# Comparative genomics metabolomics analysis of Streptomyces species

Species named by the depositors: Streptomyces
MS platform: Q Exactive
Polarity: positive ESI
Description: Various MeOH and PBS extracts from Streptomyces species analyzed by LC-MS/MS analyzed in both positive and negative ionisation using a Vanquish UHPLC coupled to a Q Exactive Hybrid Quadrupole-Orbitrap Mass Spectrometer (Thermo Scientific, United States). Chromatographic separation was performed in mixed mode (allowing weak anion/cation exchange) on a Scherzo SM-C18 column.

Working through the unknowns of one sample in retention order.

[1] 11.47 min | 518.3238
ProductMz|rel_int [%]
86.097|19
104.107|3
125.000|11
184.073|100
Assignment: Likely formula C26H48NO7P ([M+H]+, ion C26H49NO7P+). Confidence 0.78.

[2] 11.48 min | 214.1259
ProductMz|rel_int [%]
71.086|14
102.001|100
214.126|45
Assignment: Octhilinone, CCCCCCCCn1sccc1=O; C11H19NOS, [M+H]+. No standard was run. Confidence 0.97.
Structure candidates for C11H19NOS [M+H]+, most likely first: 0.97 Octhilinone, CCCCCCCCn1sccc1=O; 0.03 other

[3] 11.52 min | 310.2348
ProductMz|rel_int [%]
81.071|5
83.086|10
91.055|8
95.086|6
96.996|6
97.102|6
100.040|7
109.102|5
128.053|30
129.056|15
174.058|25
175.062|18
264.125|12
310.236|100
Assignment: Ion formula C16H33NNaO3+; adduct and structure open. This ion alone may not settle the call.

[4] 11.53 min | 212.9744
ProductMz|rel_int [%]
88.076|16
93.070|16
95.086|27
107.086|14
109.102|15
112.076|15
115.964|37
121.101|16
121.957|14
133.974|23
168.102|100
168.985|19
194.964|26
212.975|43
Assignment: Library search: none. No confident formula. Mass differences fit H2O to 194.964, CO2 to 168.985.

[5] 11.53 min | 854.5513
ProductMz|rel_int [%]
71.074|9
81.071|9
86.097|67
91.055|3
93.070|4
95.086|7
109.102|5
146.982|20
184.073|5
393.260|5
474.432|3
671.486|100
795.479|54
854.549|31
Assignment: Tentatively CCCCCCC=CCCCCCCCC(=O)OCC(COP(=O)([O-])OCC[N+](C)(C)C)OC(=O)CCCCCCC1C(O)CC(O)C1C=CC(O)CCCCC or a related isomer (C44H82NO11P, [M+Na]+). Class: Glycerophospholipids. Confidence 0.51.

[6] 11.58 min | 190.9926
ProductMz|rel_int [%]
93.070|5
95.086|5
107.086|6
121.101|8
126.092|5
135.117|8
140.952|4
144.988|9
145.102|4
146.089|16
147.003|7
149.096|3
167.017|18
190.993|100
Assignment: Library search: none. No confident formula. Mass differences fit CO2 to 147.003, CH2O2 to 144.988.

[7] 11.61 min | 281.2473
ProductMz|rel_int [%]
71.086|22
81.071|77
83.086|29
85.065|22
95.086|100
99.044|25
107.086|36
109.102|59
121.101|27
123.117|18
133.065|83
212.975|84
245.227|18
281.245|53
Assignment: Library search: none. No confident formula. Mass differences fit 2 H2O to 245.227. Fragments with one fitting formula: 109.102 C8H13+, 95.086 C7H11+, 81.071 C6H9+.

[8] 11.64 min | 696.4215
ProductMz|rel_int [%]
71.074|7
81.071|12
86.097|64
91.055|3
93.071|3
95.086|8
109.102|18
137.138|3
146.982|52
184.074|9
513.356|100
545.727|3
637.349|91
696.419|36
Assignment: Tentative composition C35H64NNaO9P+.

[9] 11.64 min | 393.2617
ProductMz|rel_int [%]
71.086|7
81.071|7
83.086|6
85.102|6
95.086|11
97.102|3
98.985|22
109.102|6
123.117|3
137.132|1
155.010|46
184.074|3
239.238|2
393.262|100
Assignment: Tentative composition C21H38NaO5+. A better scan would help confirm this. Confidence 0.70.

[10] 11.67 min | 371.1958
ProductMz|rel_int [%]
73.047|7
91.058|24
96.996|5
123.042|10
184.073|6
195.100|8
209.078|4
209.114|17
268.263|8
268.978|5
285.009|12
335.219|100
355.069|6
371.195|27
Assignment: Reads as siloxane background ion. Confidence 0.95.

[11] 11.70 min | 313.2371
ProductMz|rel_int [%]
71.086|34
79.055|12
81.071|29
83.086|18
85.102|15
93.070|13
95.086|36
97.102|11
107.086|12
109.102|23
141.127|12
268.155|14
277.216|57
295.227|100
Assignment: Likely formula C18H32O4 ([M+H]+, ion C18H33O4+). Confidence 0.76.

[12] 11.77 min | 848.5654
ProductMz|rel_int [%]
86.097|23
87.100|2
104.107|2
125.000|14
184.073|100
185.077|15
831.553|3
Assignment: Tentative composition C44H83NO12P+. This ion alone may not settle the call. Confidence 0.69.

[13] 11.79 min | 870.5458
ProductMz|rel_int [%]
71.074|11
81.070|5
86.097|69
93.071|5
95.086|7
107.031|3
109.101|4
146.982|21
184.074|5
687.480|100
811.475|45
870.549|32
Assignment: Tentative composition C44H82NNaO12P+. Confidence 0.71.

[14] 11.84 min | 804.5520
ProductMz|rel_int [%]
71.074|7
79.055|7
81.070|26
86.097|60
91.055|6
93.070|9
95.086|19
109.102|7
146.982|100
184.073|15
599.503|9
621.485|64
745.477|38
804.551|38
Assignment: Tentatively the lipid PC 36:4 (C44H80NO8P, [M+Na]+). Confidence 0.59.

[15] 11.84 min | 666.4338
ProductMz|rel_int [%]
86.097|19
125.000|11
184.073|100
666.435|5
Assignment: Tentatively the lipid PC 25:1;O2 (C33H64NO10P, [M+H]+). Confidence 0.70.
